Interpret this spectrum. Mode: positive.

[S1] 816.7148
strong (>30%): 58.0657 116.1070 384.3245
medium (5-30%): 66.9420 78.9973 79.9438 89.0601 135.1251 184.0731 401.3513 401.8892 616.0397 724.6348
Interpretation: Low-mass fragments fit 116.1070 C6H14NO+, 89.0601 C4H9O2+, 58.0657 C3H8N+. Commonly read as 89.0601 (polyethylene glycol unit), though other structures fit. No confident formula. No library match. tR 19.3 min. CE 30.

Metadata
Mass spectrometer: Thermo Q Exactive HF-X Orbitrap
Study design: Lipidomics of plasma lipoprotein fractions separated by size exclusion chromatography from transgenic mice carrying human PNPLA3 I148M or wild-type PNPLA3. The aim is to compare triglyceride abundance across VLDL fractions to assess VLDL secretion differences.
Method: reversed phase C30, polarity switching
Run type: pooled QC
Run details: sec fraction: QC Pool; chromatography: Reversed phase; Thermo Accucore C30 (150 x 2.1 mm, 2.6 µm); material: Blood (plasma)
Data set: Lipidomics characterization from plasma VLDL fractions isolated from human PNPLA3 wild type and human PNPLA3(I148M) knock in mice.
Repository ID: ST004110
